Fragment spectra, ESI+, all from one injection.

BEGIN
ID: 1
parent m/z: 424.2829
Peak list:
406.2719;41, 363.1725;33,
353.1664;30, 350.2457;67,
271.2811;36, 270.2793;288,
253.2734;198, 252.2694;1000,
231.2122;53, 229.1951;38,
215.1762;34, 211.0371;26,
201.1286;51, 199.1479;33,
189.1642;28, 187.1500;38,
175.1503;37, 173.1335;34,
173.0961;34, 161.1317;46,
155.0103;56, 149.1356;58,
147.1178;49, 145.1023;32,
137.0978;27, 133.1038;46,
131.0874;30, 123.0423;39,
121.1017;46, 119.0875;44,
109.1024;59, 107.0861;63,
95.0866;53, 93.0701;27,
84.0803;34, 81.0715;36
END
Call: A weak lead: LPE O-15:1, C20H42NO6P, [M+H]+. Estimated probability 0.80. tR 376 s.
Peaks:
m/z 95.0866 C7H11+
m/z 107.0861 C8H11+
m/z 109.1024 C8H13+
m/z 121.1017 C9H13+
m/z 147.1178 C11H15+
m/z 201.1286 C14H17O+
m/z 231.2122 C17H27+ loss of C3H16NO6P
m/z 252.2694 C17H34N+ loss of C3H9O6P
m/z 270.2793 C17H36NO+ loss of C3H7O5P
m/z 350.2457 C17H37NO4P+ loss of C3H6O2
m/z 406.2719 C20H41NO5P+ loss of H2O

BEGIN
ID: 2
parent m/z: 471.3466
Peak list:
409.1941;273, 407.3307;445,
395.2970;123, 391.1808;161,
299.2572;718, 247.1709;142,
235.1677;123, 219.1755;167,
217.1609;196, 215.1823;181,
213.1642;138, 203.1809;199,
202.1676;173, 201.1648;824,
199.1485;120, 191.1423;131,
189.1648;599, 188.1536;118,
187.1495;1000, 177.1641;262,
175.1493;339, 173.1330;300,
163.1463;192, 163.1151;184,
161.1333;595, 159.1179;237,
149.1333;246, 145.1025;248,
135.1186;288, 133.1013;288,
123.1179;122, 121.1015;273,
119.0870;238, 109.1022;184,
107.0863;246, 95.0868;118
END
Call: Ion C30H47O4+, likely [M+H]+ of C30H46O4; structure open. Class: Prenol lipids. Estimated probability 0.76. tR 382 s.
Peaks:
m/z 95.0868 C7H11+
m/z 107.0863 C8H11+
m/z 109.1022 C8H13+
m/z 119.0870 C9H11+
m/z 121.1015 C9H13+
m/z 123.1179 C9H15+
m/z 133.1013 C10H13+
m/z 135.1186 C10H15+
m/z 145.1025 C11H13+
m/z 149.1333 C11H17+
m/z 159.1179 C12H15+
m/z 161.1333 C12H17+
m/z 173.1330 C13H17+
m/z 175.1493 C13H19+
m/z 177.1641 C13H21+
m/z 187.1495 C14H19+
m/z 189.1648 C14H21+
m/z 199.1485 C15H19+
m/z 201.1648 C15H21+
m/z 203.1809 C15H23+
m/z 213.1642 C16H21+
m/z 217.1609 C15H21O+
m/z 219.1755 C15H23O+
m/z 247.1709 C16H23O2+
m/z 395.2970 C27H39O2+ loss of C3H8O2
Chance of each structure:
CC1(C)CCC2(C(=O)O)CCC3(C)C(=CCC4C5(C)CCC(=O)C(C)(CO)C5CCC43C)C2C1 as [M+H]+ (7%)
C=C(C)C1CCC2(C(=O)O)CCC3(C)C(CCC4C5(C)CCC(=O)C(C)(C)C5C(O)CC43C)C12 as [M+H]+ (7%)
Asiatic Acid, CC1CCC2(C(=O)O)CCC3(C)C(=CCC4C5(C)CC(O)C(O)C(C)(CO)C5CCC43C)C2C1C as [M+H-H2O]+ (3%)
other (83%)

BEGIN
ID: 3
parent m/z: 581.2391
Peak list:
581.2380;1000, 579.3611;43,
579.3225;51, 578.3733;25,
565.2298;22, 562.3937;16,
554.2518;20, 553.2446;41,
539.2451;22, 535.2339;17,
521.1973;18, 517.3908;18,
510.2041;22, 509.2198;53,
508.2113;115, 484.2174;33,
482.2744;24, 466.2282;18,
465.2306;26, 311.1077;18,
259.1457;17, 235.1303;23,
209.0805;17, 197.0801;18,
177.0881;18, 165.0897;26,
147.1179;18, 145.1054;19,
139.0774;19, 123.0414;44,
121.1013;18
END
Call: Neutral losses: CO to 553.2446, CH2O2 to 535.2339. Small ions: 147.1179 C11H15+, 121.1013 C9H13+. tR 386 s.

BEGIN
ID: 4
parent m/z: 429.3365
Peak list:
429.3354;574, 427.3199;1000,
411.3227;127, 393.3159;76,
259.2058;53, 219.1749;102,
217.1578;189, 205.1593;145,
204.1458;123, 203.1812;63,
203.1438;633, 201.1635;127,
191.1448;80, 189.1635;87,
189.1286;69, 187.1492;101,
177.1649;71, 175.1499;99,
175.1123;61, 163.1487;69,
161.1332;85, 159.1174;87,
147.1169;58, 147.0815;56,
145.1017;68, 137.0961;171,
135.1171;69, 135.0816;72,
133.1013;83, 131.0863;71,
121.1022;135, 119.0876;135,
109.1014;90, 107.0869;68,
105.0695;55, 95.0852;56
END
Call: Small ions: 163.1487 C12H19+, 161.1332 C12H17+, 159.1174 C12H15+, 147.1169 C11H15+, 145.1017 C11H13+, 135.1171 C10H15+, 135.0816 C9H11O+, 133.1013 C10H13+, 131.0863 C10H11+, 121.1022 C9H13+, 109.1014 C8H13+, 107.0869 C8H11+, 95.0852 C7H11+. tR 387 s.

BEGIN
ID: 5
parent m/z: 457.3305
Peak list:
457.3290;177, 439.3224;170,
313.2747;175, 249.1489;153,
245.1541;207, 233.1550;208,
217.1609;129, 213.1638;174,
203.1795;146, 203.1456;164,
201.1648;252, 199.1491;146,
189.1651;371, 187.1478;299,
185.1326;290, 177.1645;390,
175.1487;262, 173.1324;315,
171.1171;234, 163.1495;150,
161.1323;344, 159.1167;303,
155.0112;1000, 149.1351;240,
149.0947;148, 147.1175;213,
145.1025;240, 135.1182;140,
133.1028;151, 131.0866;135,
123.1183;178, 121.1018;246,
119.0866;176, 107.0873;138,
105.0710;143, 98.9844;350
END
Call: Ion formula probably C29H45O4+. Estimated probability 0.78. tR 391 s.
Peaks:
m/z 105.0710 C8H9+
m/z 119.0866 C9H11+
m/z 121.1018 C9H13+
m/z 123.1183 C9H15+
m/z 131.0866 C10H11+
m/z 133.1028 C10H13+
m/z 135.1182 C10H15+
m/z 145.1025 C11H13+
m/z 147.1175 C11H15+
m/z 163.1495 C12H19+
m/z 171.1171 C13H15+
m/z 175.1487 C13H19+
m/z 177.1645 C13H21+
m/z 185.1326 C14H17+
m/z 189.1651 C14H21+
m/z 199.1491 C15H19+
m/z 201.1648 C15H21+
m/z 217.1609 C15H21O+
m/z 233.1550 C15H21O2+
m/z 245.1541 C16H21O2+
m/z 249.1489 C15H21O3+
m/z 313.2747 C19H37O3+ loss of C10H8O
m/z 439.3224 C29H43O3+ loss of H2O
m/z 457.3290 precursor

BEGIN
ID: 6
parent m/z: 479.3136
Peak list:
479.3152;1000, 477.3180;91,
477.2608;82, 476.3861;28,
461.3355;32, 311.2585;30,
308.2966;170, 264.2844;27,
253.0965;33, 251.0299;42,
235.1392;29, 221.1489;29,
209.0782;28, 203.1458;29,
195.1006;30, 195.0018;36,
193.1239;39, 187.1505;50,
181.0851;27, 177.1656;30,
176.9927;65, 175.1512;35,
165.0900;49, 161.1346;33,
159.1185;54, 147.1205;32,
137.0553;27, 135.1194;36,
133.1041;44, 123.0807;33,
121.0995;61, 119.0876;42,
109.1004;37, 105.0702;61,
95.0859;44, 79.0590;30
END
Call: Ion formula probably C29H44NaO4+. This ion alone may not settle the call. tR 392 s.

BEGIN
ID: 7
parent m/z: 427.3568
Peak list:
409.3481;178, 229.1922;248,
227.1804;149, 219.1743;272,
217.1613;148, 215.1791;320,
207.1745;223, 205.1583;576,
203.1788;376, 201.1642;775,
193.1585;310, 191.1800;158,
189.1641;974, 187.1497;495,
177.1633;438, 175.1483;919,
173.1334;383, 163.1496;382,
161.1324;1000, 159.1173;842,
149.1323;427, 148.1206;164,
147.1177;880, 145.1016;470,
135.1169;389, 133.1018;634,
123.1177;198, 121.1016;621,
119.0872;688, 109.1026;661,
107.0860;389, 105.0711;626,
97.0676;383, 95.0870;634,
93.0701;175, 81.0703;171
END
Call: Composition C29H47O2+; not identified further. Estimated probability 1.00. tR 397 s.
Peaks:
m/z 81.0703 C6H9+
m/z 93.0701 C7H9+
m/z 95.0870 C7H11+
m/z 105.0711 C8H9+
m/z 107.0860 C8H11+
m/z 109.1026 C8H13+
m/z 119.0872 C9H11+
m/z 121.1016 C9H13+
m/z 123.1177 C9H15+
m/z 133.1018 C10H13+
m/z 135.1169 C10H15+
m/z 145.1016 C11H13+
m/z 147.1177 C11H15+
m/z 159.1173 C12H15+
m/z 163.1496 C12H19+
m/z 173.1334 C13H17+
m/z 175.1483 C13H19+
m/z 187.1497 C14H19+
m/z 189.1641 C14H21+
m/z 191.1800 C14H23+
m/z 201.1642 C15H21+
m/z 207.1745 C14H23O+
m/z 217.1613 C15H21O+
m/z 227.1804 C17H23+
m/z 409.3481 C29H45O+ loss of H2O

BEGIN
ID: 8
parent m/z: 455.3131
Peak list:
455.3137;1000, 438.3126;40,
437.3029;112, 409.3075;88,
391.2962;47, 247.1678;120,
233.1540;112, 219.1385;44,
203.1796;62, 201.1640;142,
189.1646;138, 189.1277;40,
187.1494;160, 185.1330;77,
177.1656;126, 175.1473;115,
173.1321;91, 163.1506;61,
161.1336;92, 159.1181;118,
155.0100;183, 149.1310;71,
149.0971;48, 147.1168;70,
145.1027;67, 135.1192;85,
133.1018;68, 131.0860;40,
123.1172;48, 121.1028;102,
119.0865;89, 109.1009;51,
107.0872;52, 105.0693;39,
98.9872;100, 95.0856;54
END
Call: Composition C27H44NaO4+; not identified further. This ion alone may not settle the call. Estimated probability 0.98. tR 397 s.
Peaks:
m/z 95.0856 C7H11+
m/z 109.1009 C8H13+
m/z 119.0865 C9H11+
m/z 121.1028 C9H13+
m/z 123.1172 C9H15+
m/z 131.0860 C10H11+
m/z 133.1018 C10H13+
m/z 145.1027 C11H13+
m/z 147.1168 C11H15+
m/z 149.0971 C10H13O+
m/z 159.1181 C12H15+
m/z 161.1336 C12H17+
m/z 177.1656 C13H21+
m/z 185.1330 C14H17+
m/z 187.1494 C14H19+
m/z 189.1277 C13H17O+
m/z 189.1646 C14H21+
m/z 201.1640 C15H21+
m/z 203.1796 C15H23+
m/z 219.1385 C14H19O2+
m/z 247.1678 C14H24NaO2+
m/z 437.3029 C27H42NaO3+ loss of H2O
m/z 438.3126 C27H43NaO3+•
m/z 455.3137 precursor

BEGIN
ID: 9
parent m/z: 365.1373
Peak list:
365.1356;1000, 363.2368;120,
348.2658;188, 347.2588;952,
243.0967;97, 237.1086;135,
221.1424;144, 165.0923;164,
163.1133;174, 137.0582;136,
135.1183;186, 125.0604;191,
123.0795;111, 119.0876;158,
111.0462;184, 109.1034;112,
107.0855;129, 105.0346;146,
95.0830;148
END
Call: Small ions: 163.1133 C11H15O+, 135.1183 C10H15+, 107.0855 C8H11+. tR 402 s.

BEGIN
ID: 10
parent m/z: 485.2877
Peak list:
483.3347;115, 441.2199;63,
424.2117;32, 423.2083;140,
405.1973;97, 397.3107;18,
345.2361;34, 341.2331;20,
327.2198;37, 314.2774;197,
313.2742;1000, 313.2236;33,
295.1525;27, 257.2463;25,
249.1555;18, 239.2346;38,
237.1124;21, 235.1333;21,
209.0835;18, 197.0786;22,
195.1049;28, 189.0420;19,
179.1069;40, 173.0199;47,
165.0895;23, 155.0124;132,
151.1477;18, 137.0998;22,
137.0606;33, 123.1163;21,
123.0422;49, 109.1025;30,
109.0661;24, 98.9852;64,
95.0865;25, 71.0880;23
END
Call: Likely the lipid LPG 16:0 (C22H45O9P, [M+H]+). This scan alone may not settle the call. Estimated probability 0.71. tR 406 s.
Peaks:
m/z 98.9852 H4O4P+
m/z 179.1069 C11H15O2+
m/z 313.2742 C19H37O3+ loss of C3H9O6P

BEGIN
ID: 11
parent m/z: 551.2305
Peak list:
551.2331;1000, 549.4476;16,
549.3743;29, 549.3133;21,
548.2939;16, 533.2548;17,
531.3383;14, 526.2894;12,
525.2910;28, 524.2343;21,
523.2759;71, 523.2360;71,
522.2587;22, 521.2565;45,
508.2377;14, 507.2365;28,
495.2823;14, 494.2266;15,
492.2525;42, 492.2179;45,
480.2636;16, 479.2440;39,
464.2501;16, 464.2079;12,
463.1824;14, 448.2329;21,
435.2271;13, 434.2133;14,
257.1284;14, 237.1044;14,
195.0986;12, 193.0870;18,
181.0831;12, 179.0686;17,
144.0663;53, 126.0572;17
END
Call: Neutral losses: CO to 523.2360. Small ions: 144.0663 C6H10NO3+. tR 408 s.

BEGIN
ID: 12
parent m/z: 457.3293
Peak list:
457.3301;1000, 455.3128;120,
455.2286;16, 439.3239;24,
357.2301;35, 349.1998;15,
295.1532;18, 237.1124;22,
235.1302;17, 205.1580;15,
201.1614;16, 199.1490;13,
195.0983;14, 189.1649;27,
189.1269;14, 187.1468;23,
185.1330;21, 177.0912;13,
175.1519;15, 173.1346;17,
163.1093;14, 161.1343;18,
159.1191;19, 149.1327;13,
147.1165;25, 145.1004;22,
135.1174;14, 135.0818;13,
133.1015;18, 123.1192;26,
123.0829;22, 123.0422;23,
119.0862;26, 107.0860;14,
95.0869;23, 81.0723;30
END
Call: Small ions: 161.1343 C12H17+, 149.1327 C11H17+, 135.1174 C10H15+, 135.0818 C9H11O+, 133.1015 C10H13+, 119.0862 C9H11+, 107.0860 C8H11+, 95.0869 C7H11+. tR 417 s.

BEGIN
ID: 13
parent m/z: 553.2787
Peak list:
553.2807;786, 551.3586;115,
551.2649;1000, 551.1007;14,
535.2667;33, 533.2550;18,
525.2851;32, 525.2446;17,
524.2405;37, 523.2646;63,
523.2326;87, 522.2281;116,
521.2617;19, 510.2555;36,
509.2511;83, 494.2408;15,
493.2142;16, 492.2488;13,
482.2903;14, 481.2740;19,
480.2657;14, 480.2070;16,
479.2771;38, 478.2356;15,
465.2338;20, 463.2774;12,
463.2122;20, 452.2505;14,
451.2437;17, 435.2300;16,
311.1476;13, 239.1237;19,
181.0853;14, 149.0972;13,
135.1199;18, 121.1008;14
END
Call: Unassigned. tR 423 s.

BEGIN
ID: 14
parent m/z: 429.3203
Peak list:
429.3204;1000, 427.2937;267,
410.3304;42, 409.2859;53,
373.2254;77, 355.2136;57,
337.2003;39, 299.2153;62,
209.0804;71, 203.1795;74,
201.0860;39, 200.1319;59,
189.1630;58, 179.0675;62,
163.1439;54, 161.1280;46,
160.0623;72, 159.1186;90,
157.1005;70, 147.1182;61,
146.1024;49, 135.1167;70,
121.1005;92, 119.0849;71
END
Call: Small ions: 159.1186 C12H15+, 147.1182 C11H15+, 135.1167 C10H15+. tR 439 s.

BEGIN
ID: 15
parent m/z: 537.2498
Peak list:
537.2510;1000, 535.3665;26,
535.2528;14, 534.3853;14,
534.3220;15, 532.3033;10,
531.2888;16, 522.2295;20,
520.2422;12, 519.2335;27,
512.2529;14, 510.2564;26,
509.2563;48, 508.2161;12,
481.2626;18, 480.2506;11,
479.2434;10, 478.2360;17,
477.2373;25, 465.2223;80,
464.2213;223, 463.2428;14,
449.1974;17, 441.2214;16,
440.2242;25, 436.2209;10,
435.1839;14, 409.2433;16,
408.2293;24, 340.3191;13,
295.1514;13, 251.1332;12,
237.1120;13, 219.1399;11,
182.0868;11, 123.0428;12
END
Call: Ion C32H33N4O4+, likely [M+H]+ of C32H32N4O4; structure open. Class: Tetrapyrroles and derivatives. Estimated probability 0.79. tR 449 s.
Peaks:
m/z 219.1399 C14H19O2+
m/z 295.1514 C23H19+
m/z 435.1839 C27H23N4O2+ loss of C5H10O2
m/z 440.2242 C29H30NO3+ loss of C3H3N3O
m/z 441.2214 C28H29N2O3+ loss of C4H4N2O
m/z 449.1974 C28H25N4O2+ loss of C4H8O2
m/z 463.2428 C31H31N2O2+ loss of CH2N2O2
m/z 464.2213 C29H28N4O2+•
m/z 481.2626 C30H33N4O2+ loss of C2O2
m/z 509.2563 C31H33N4O3+ loss of CO
m/z 537.2510 precursor
Chance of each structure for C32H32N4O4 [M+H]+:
C=Cc1c(C)c2cc3nc(cc4[nH]c(cc5nc(cc1[nH]2)C(C)=C5CC)c(C)c4C(=O)O)C(CCC(=O)O)=C3C (10%)
CCC1=C(C)C2=CC3=NC(=CC4=NC(=CC5=NC(=CC1=N2)C(C)=C5)C(C)=C4CCC(=O)O)C(CCC(=O)O)=C3C (6%)
other (84%)

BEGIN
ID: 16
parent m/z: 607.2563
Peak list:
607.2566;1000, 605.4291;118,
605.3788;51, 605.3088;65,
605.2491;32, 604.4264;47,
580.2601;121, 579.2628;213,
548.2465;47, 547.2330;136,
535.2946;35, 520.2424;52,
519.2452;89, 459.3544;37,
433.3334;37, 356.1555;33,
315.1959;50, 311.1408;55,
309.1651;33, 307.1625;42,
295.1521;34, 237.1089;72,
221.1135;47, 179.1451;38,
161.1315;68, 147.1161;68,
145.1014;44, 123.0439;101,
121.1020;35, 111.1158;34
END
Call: Ion formula probably C35H35N4O6+. tR 455 s.

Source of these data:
Source: Ceratotherium simum simum
Mass spectrometer: maXis
Preparation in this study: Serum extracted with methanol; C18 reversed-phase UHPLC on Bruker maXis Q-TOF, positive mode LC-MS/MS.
Material: serum
Extract: methanol
Data set: SD Zoo - Rhino serum - 2020
MassIVE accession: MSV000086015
